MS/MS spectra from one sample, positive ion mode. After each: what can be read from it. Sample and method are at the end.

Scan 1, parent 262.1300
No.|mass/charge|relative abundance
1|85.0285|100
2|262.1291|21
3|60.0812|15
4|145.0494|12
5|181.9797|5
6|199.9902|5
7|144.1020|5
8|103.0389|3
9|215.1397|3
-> A weak lead: CAR 4:1;O2, C11H19NO6, [M+H]+. Eluted at 22 s.
Annotated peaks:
262.1291: C11H20NO6+ precursor
145.0494: C6H9O4+
144.1020: C7H14NO2+
85.0285: C4H5O2+
60.0812: C3H10N+

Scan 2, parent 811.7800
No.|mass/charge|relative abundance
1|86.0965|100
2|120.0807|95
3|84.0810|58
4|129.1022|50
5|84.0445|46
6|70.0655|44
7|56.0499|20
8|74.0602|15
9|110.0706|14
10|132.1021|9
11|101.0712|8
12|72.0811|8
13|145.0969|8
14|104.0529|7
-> By mass alone: 145.0969 C6H13N2O2+, 132.1021 C6H14NO2+, 129.1022 C6H13N2O+, 120.0807 C8H10N+, 101.0712 C4H9N2O+, 86.0965 C5H12N+, 84.0810 C5H10N+, 84.0445 C4H6NO+, 74.0602 C3H8NO+, 72.0811 C4H10N+, 70.0655 C4H8N+, 56.0499 C3H6N+. Eluted at 242 s.

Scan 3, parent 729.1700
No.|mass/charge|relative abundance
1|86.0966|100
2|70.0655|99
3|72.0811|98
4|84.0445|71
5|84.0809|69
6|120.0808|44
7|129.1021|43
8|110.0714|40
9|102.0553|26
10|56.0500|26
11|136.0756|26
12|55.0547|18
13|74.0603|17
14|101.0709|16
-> By mass alone: 136.0756 C8H10NO+, 129.1021 C6H13N2O+, 120.0808 C8H10N+, 110.0714 C5H8N3+, 102.0553 C4H8NO2+, 101.0709 C4H9N2O+, 86.0966 C5H12N+, 84.0809 C5H10N+, 84.0445 C4H6NO+, 74.0603 C3H8NO+, 72.0811 C4H10N+, 70.0655 C4H8N+, 56.0500 C3H6N+, 55.0547 C4H7+. Eluted at 267 s.

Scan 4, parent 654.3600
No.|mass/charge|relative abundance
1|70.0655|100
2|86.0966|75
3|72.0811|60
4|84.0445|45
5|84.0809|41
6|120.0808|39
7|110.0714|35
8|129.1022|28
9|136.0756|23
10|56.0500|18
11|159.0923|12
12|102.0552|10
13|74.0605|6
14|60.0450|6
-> By mass alone: 159.0923 C10H11N2+, 136.0756 C8H10NO+, 129.1022 C6H13N2O+, 120.0808 C8H10N+, 110.0714 C5H8N3+, 102.0552 C4H8NO2+, 86.0966 C5H12N+, 84.0809 C5H10N+, 84.0445 C4H6NO+, 74.0605 C3H8NO+, 72.0811 C4H10N+, 70.0655 C4H8N+, 60.0450 C2H6NO+, 56.0500 C3H6N+. Eluted at 267 s.

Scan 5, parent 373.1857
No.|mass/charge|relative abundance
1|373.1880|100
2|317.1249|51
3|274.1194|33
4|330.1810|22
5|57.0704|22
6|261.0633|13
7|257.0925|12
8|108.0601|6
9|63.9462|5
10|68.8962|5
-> Precursor loses HNCO to 330.1810. By mass alone: 57.0704 C4H9+. Eluted at 296 s.

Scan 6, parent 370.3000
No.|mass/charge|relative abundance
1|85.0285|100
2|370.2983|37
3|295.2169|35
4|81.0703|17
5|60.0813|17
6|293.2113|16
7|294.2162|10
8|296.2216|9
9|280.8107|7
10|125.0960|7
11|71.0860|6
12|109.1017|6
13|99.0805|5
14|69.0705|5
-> By mass alone: 125.0960 C8H13O+, 109.1017 C8H13+, 99.0805 C6H11O+, 85.0285 C4H5O2+, 81.0703 C6H9+, 71.0860 C5H11+, 69.0705 C5H9+, 60.0813 C3H10N+. Eluted at 338 s.

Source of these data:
Source: Mus musculus
MS platform: Q Exactive
Sex: female
Material: vagina
Method: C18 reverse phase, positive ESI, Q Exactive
Extract: methanol-water (1:1)
Study: ABX 3D Mouse Plates 17-21
